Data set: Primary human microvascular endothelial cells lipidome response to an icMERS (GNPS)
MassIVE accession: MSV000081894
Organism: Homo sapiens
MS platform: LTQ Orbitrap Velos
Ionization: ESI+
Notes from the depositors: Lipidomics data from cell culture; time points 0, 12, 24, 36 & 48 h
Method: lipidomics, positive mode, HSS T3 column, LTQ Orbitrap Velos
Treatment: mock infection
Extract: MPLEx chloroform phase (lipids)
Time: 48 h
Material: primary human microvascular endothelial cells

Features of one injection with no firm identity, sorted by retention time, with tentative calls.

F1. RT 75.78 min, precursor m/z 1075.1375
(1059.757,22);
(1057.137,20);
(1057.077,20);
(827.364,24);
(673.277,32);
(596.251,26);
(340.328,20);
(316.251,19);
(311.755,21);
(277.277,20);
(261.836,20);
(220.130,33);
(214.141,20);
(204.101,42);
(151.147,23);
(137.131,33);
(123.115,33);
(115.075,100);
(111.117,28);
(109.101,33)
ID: Fragments with one fitting formula: 151.147 C11H19+, 137.131 C10H17+, 123.115 C9H15+, 111.117 C8H15+, 109.101 C8H13+. No confident formula. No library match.

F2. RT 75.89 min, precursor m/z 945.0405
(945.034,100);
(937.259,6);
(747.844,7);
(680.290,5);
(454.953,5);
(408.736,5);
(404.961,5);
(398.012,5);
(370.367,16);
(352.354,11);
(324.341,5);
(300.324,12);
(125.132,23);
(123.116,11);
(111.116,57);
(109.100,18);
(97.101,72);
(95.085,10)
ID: Fragments with one fitting formula: 125.132 C9H17+, 123.116 C9H15+, 111.116 C8H15+, 109.100 C8H13+, 97.101 C7H13+, 95.085 C7H11+. No confident formula. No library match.

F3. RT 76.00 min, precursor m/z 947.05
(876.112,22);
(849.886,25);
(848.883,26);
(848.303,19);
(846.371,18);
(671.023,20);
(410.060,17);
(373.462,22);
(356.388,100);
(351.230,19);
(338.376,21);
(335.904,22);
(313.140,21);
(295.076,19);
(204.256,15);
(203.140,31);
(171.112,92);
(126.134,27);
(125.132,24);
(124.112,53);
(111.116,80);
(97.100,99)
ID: Fragments with one fitting formula: 125.132 C9H17+, 124.112 C8H14N+, 111.116 C8H15+, 97.100 C7H13+. No confident formula. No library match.

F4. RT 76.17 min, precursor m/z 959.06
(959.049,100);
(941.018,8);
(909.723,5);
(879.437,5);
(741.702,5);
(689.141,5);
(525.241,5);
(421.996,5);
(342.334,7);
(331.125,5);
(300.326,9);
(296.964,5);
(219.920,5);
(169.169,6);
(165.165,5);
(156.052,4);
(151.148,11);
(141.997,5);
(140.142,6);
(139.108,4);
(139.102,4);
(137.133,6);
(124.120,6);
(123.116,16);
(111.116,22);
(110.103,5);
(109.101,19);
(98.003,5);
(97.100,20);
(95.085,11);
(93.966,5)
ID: Fragments with one fitting formula: 169.169 C10H21N2+, 151.148 C11H19+, 140.142 C9H18N+, 137.133 C10H17+, 123.116 C9H15+, 111.116 C8H15+, 109.101 C8H13+, 97.100 C7H13+, 95.085 C7H11+. No confident formula. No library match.

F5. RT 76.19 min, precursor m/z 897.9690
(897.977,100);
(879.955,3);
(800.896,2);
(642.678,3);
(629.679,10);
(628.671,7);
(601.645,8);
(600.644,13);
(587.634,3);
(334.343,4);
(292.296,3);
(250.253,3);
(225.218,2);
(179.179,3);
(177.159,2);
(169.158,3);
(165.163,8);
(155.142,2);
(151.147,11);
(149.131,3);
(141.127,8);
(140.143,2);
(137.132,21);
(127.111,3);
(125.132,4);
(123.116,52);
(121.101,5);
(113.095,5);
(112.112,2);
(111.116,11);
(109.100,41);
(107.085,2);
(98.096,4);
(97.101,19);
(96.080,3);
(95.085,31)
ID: Fragments with one fitting formula: 169.158 C11H21O+, 165.163 C12H21+, 151.147 C11H19+, 149.131 C11H17+, 141.127 C9H17O+, 137.132 C10H17+, 125.132 C9H17+, 123.116 C9H15+, 121.101 C9H13+, 111.116 C8H15+, 109.100 C8H13+, 98.096 C6H12N+, 97.101 C7H13+, 95.085 C7H11+. No confident formula. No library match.

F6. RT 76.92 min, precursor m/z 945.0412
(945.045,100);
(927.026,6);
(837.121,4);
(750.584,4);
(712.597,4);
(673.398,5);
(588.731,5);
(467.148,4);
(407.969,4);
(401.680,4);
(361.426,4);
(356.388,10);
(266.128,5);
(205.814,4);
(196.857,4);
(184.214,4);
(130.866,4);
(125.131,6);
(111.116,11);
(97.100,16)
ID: Fragments with one fitting formula: 125.131 C9H17+, 111.116 C8H15+, 97.100 C7H13+. No confident formula. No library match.

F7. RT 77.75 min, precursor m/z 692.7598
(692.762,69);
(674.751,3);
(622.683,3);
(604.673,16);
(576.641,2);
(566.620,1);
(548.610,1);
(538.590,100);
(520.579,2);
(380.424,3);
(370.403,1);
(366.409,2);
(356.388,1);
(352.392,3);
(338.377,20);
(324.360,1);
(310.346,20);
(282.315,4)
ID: Likely inorganic or metal-containing ion. A better scan would help confirm this.

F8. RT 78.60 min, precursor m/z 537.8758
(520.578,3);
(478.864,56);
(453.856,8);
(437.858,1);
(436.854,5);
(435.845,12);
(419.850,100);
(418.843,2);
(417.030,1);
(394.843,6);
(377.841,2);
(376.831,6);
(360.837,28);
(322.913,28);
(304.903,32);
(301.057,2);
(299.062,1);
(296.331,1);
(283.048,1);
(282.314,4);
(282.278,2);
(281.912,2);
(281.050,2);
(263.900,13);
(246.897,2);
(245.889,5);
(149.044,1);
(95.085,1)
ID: Likely inorganic or metal-containing ion.

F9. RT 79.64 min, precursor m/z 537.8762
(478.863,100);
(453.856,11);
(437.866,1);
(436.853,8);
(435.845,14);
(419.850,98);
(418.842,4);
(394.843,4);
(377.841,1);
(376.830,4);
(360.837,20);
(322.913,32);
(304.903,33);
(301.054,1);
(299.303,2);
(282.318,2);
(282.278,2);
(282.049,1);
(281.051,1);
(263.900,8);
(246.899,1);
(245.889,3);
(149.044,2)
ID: Likely inorganic or metal-containing ion.

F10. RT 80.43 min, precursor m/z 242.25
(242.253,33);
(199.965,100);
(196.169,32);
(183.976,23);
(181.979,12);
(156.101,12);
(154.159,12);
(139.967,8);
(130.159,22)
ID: Fragments with one fitting formula: 154.159 C10H20N+. No confident formula. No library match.

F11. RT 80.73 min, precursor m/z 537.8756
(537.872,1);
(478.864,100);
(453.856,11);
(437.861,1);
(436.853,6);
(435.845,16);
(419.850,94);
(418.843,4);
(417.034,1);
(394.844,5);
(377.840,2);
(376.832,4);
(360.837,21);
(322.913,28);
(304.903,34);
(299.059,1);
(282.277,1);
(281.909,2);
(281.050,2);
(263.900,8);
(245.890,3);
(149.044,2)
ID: Likely inorganic or metal-containing ion.

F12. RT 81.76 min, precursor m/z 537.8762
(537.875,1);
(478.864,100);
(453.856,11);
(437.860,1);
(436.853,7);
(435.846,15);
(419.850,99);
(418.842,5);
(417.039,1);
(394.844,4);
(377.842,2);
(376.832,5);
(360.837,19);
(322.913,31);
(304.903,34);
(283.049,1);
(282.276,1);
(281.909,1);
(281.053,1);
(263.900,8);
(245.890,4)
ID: Likely inorganic or metal-containing ion.

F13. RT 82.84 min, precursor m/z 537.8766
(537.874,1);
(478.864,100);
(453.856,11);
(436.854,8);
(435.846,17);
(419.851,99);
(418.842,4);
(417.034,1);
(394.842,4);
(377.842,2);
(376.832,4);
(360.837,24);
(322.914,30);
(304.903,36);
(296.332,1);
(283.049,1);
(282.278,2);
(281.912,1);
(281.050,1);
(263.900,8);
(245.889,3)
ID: Likely inorganic or metal-containing ion.

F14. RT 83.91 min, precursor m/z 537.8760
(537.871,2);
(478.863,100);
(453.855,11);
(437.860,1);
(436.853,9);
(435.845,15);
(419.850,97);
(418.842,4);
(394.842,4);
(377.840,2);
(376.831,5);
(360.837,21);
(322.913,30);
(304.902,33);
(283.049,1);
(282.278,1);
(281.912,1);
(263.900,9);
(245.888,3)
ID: Likely inorganic or metal-containing ion.

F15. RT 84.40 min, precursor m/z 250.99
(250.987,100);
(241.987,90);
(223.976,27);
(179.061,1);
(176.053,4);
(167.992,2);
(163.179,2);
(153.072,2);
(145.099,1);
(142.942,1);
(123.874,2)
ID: Likely inorganic or metal-containing ion.
